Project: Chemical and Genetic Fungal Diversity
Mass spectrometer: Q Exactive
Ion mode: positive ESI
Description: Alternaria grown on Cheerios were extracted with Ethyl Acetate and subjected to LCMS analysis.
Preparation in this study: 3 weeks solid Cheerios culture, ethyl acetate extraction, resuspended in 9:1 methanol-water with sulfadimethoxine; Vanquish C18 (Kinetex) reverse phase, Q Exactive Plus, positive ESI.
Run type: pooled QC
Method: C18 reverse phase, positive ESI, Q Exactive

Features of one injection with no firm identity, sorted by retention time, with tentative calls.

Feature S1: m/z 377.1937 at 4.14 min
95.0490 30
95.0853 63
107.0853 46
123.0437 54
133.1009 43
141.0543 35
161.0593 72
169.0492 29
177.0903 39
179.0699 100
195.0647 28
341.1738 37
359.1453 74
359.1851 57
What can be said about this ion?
Ion formula probably C21H29O6+.
Peak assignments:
  95.0490 C6H7O+
  95.0853 C7H11+
  107.0853 C8H11+
  123.0437 C7H7O2+
  133.1009 C10H13+
  141.0543 C7H9O3+
  161.0593 C10H9O2+
  169.0492 C8H9O4+
  177.0903 C11H13O2+
  179.0699 C10H11O3+
  195.0647 C10H11O4+
  341.1738 C21H25O4+ loss of 2 H2O
  359.1851 C21H27O5+ loss of H2O

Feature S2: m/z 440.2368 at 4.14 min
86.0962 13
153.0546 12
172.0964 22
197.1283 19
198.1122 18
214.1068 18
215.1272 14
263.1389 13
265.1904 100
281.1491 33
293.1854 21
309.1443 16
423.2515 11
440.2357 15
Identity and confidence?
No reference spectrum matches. Formula: undetermined. Low-mass fragments fit 172.0964 C8H14NO3+, 153.0546 C8H9O3+, 86.0962 C5H12N+.

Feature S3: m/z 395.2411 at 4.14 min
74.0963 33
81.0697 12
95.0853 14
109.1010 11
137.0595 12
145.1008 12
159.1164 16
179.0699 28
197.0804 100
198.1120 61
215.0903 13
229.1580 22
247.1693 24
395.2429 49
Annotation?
Ion formula probably C22H35O6+.
Peak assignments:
  81.0697 C6H9+
  95.0853 C7H11+
  109.1010 C8H13+
  137.0595 C8H9O2+
  145.1008 C11H13+
  159.1164 C12H15+
  179.0699 C10H11O3+
  197.0804 C10H13O4+
  215.0903 C10H15O5+
  229.1580 C16H21O+
  247.1693 C16H23O2+
  395.2429 precursor

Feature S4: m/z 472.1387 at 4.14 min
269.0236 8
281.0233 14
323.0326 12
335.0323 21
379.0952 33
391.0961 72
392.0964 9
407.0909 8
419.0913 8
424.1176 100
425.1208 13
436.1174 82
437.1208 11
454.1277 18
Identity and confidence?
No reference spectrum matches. Formula: undetermined. Losses from the precursor: H2O to 454.1277, 2 H2O to 436.1174.

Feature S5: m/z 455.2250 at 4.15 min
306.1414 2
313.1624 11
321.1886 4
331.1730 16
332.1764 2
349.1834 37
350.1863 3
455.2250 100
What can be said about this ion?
Tentatively CC(C)CC1NC(=O)C(C)N(C)C(=O)CNC(=O)C(C(O)c2ccccc2)N(C)C1=O or a related isomer (C22H32N4O5, [M+Na]+).
Structure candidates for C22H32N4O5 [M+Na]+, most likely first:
  CC(C)CC1NC(=O)C(C)N(C)C(=O)CNC(=O)C(C(O)c2ccccc2)N(C)C1=O (52%)
  other (48%)
Peak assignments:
  306.1414 C13H21N3NaO4+
  313.1624 C15H22N4NaO2+
  321.1886 C14H26N4NaO3+
  331.1730 C15H24N4NaO3+
  349.1834 C15H26N4NaO4+
  455.2250 precursor

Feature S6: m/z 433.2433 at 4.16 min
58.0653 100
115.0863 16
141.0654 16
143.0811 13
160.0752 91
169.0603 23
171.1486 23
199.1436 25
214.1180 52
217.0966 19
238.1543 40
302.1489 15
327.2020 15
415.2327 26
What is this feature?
Tentatively CC(C)CC1NC(=O)C(C)N(C)C(=O)CNC(=O)C(C(O)c2ccccc2)N(C)C1=O or a related isomer (C22H32N4O5, [M+H]+). Class: Carboxylic acids and derivatives.
Structure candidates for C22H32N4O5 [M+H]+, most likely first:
  CC(C)CC1NC(=O)C(C)N(C)C(=O)CNC(=O)C(C(O)c2ccccc2)N(C)C1=O (66%)
  other (34%)
Peak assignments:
  58.0653 C3H8N+
  115.0863 C5H11N2O+
  141.0654 C6H9N2O2+
  143.0811 C6H11N2O2+
  160.0752 C10H10NO+
  169.0603 C7H9N2O3+
  171.1486 C9H19N2O+
  199.1436 C10H19N2O2+
  214.1180 C9H16N3O3+
  217.0966 C12H13N2O2+
  238.1543 C12H20N3O2+
  302.1489 C16H20N3O3+
  327.2020 C15H27N4O4+
  415.2327 C22H31N4O4+ loss of H2O

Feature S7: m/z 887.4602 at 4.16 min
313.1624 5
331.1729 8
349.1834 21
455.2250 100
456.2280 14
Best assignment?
Tentatively CC(C)CC1NC(=O)C(C)N(C)C(=O)CNC(=O)C(C(O)c2ccccc2)N(C)C1=O or a related isomer (C22H32N4O5, [2M+Na]+). Class: Carboxylic acids and derivatives. Another ion of the same compound would help confirm this.

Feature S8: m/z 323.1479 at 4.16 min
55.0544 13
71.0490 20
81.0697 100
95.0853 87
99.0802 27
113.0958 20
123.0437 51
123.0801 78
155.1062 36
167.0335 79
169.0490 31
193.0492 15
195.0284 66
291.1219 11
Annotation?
Tentatively COC1CCCC(C)OC(=O)Cc2cc(O)cc(O)c2C(=O)C1 (C17H22O6, [M+H]+).
Structure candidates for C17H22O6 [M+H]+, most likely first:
  COC1CCCC(C)OC(=O)Cc2cc(O)cc(O)c2C(=O)C1 (58%)
  COC1CCC(=O)c2c(O)cc(O)cc2CC(=O)OC(C)CC1 (5%)
  other (37%)
Peak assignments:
  55.0544 C4H7+
  71.0490 C4H7O+
  81.0697 C6H9+
  95.0853 C7H11+
  99.0802 C6H11O+
  113.0958 C7H13O+
  123.0437 C7H7O2+
  123.0801 C8H11O+
  155.1062 C9H15O2+
  167.0335 C8H7O4+
  169.0490 C8H9O4+
  193.0492 C10H9O4+
  195.0284 C9H7O5+
  291.1219 C16H19O5+ loss of CH4O

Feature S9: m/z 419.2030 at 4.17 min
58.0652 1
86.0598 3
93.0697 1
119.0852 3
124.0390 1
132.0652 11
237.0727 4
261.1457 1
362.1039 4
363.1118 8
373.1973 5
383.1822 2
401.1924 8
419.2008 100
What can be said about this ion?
Ion C21H32NaO7+, likely [M+Na]+ of C21H32O7; structure open.

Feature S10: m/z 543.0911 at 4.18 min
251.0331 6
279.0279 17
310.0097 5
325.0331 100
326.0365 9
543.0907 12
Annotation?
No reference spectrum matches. Tentative formulas, best first: C29H19O11+ 0.89. Top candidate: [M+H]+ of C29H18O11.

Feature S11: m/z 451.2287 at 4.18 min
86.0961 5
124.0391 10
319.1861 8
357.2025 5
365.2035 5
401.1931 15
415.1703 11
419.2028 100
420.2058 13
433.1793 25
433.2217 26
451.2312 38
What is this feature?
Ion C22H36NaO8+, likely [M+Na]+ of C22H36O8; structure open. This scan alone may not settle the call.
Peak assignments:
  319.1861 C17H28NaO4+
  357.2025 C20H30NaO4+ loss of C2H6O4
  419.2028 C21H32NaO7+ loss of CH4O
  451.2312 precursor

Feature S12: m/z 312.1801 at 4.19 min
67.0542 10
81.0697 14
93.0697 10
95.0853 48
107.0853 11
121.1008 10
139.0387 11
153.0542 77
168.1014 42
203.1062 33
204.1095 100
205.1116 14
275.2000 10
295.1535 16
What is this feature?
Ion formula probably C16H26NO5+. This scan alone may not settle the call.
Peak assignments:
  67.0542 C5H7+
  81.0697 C6H9+
  93.0697 C7H9+
  95.0853 C7H11+
  107.0853 C8H11+
  121.1008 C9H13+
  139.0387 C7H7O3+
  153.0542 C8H9O3+
  168.1014 C9H14NO2+
  203.1062 C13H15O2+
  295.1535 C16H23O5+ loss of NH3

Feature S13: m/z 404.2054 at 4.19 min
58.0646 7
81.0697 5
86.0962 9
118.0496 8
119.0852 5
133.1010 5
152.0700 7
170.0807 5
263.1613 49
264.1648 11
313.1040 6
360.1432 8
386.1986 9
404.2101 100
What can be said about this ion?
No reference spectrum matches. Formula: undetermined. Low-mass fragments fit 170.0807 C8H12NO3+, 152.0700 C8H10NO2+, 133.1010 C10H13+, 119.0852 C9H11+, 118.0496 C4H8NO3+, 86.0962 C5H12N+, 81.0697 C6H9+, 58.0646 C3H8N+.

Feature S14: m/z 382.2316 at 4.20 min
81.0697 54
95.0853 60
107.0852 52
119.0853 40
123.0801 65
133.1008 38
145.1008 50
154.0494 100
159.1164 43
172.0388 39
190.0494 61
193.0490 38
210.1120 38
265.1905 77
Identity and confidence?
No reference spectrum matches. Tentative formulas, best first: C19H32N3O5+ 0.11. Low-mass fragments fit 159.1164 C12H15+, 154.0494 C7H8NO3+, 145.1008 C11H13+, 133.1008 C10H13+, 123.0801 C8H11O+, 119.0853 C9H11+, 107.0852 C8H11+, 95.0853 C7H11+, 81.0697 C6H9+.

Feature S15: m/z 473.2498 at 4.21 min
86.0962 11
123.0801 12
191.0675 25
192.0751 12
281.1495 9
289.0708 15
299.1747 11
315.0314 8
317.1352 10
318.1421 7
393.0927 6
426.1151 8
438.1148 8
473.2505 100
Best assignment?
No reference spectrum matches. Formula: undetermined. Low-mass fragments fit 123.0801 C8H11O+, 86.0962 C5H12N+.
